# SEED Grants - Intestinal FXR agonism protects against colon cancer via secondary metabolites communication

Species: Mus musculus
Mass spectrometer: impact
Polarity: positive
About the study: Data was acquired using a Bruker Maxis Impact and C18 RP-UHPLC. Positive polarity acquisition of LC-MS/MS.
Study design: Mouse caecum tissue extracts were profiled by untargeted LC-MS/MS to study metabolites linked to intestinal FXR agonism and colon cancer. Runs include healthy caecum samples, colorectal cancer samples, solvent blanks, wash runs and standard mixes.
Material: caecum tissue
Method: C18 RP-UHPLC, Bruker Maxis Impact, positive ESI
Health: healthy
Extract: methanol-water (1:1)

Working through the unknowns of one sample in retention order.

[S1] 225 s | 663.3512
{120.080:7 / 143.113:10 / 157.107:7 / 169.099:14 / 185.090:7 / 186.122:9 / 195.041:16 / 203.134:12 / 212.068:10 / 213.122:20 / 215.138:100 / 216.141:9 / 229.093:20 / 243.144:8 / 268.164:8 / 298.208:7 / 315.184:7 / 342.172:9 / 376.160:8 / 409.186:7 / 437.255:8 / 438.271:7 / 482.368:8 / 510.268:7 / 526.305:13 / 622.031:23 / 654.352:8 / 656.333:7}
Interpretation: Small ions: 120.080 C8H10N+. No confident formula. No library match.

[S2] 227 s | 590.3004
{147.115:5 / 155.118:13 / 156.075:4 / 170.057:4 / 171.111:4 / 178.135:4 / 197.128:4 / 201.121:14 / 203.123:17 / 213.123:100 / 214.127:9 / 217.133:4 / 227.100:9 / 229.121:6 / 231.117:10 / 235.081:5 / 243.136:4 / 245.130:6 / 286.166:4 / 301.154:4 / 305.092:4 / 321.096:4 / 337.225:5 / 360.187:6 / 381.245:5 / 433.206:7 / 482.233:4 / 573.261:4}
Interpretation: C29H44N5O6S+; most likely C29H43N5O6S as [M+H]+. No structure assigned. A better scan would help confirm this.
Assigned peaks: 155.118: C8H15N2O+; 197.128: C10H17N2O2+; 213.123: C10H17N2O3+; 217.133: C13H17N2O+; 231.117: C18H15+; 482.233: C23H36N3O6S+
Possible structures for C29H43N5O6S [M+H]+ (probability): CSCCC(NC(=O)C(N)C(C)C)C(=O)NC(Cc1ccccc1)C(=O)N1CCCC1C(=O)N1CCCC1C(=O)O (in silico): 0.18; not listed: 0.82

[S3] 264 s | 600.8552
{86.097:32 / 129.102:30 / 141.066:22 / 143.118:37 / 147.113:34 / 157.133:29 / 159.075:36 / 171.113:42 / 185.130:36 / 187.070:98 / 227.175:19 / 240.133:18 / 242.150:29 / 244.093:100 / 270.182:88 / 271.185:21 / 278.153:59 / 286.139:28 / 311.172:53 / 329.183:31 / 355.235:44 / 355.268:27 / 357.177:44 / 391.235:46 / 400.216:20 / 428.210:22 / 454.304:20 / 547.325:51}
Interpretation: Small ions: 171.113 C8H15N2O2+, 157.133 C8H17N2O+, 147.113 C6H15N2O2+, 143.118 C7H15N2O+, 141.066 C6H9N2O2+, 86.097 C5H12N+. Commonly read as 86.097 (leucine or isoleucine immonium), though other structures fit. No confident formula. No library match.

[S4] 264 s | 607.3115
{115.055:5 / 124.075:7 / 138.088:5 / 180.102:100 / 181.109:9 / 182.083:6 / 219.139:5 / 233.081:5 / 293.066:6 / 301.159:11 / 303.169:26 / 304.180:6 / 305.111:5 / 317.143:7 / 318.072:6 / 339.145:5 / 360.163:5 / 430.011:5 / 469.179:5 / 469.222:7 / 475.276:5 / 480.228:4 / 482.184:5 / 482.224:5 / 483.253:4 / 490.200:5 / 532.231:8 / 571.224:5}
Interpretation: Ion formula probably C33H43N4O7+.
Assigned peaks: 115.055: C9H7+; 138.088: C3H12N3O3+; 180.102: C10H14NO2+; 181.109: C8H13N4O+; 301.159: C22H21O+; 303.169: C17H23N2O3+; 304.180: C20H22N3+; 318.072: C14H12N3O6+; 339.145: C18H19N4O3+; 469.222: C27H33O7+; 480.228: C30H30N3O3+

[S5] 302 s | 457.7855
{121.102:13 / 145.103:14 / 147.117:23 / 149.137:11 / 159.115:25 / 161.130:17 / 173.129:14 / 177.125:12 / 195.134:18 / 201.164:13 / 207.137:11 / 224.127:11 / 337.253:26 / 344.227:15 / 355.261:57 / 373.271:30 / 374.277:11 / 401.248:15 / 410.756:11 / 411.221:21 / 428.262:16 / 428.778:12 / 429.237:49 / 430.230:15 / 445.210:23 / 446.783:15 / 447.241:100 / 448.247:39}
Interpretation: Small ions: 147.117 C11H15+. No confident formula. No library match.

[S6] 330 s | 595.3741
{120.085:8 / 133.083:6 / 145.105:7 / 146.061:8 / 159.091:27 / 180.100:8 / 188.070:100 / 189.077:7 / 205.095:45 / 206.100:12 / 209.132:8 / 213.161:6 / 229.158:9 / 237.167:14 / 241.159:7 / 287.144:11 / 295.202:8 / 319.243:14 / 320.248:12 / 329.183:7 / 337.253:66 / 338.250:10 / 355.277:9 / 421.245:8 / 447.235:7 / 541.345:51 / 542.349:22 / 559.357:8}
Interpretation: Tentatively Trp-CA, CC(CCC(=O)NC(Cc1c[nH]c2ccccc12)C(=O)O)C1CCC2C3C(O)CC4CC(O)CCC4(C)C3CC(O)C12C (C35H50N2O6, [M+H]+).
Assigned peaks: 159.091: C10H11N2+; 188.070: C11H10NO2+; 209.132: C16H17+; 213.161: C11H21N2O2+; 229.158: C16H21O+; 241.159: C17H21O+; 287.144: C21H19O+; 295.202: C16H27N2O3+; 337.253: C24H33O+
Possible structures for C35H50N2O6 [M+H]+ (probability): Trp-CA, CC(CCC(=O)NC(Cc1c[nH]c2ccccc12)C(=O)O)C1CCC2C3C(O)CC4CC(O)CCC4(C)C3CC(O)C12C: 0.67; not listed: 0.33

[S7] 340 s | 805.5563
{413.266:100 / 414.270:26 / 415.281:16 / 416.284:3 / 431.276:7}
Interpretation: Ion formula probably C44H74N6NaO6+. Another ion of the same compound would help confirm this.

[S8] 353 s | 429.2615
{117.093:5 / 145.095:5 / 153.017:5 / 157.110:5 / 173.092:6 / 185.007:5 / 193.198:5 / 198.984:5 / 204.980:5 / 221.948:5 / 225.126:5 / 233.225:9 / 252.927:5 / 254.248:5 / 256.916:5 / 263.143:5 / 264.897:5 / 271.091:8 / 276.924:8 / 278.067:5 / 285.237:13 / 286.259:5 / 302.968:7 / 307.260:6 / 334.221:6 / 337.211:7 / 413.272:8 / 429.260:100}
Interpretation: Ion formula C24H38NaO5+; adduct and structure open. Another ion of the same compound would help confirm this.

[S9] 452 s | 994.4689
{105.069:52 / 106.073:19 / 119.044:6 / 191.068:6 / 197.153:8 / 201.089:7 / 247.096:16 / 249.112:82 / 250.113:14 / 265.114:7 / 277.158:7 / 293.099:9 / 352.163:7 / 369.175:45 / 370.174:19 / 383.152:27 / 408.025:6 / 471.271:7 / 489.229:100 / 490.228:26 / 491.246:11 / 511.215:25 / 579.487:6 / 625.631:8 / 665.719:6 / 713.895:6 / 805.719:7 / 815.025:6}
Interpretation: Ion formula probably C60H68NO12+. Another ion of the same compound would help confirm this.
Assigned peaks: 105.069: C8H9+; 197.153: C12H21O2+; 247.096: C14H15O4+; 249.112: C14H17O4+; 277.158: C20H21O+; 369.175: C15H29O10+; 383.152: C25H21NO3+•; 489.229: C33H31NO3+•; 490.228: C22H36NO11+; 491.246: C33H33NO3+•; 511.215: C35H29NO3+•

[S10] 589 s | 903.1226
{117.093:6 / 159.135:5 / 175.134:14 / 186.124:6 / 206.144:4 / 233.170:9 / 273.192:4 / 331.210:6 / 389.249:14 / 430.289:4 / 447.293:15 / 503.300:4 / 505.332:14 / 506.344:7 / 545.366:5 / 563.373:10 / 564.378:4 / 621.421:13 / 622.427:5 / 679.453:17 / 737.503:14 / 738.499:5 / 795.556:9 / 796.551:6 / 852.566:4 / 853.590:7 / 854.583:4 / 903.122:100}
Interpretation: No confident formula. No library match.
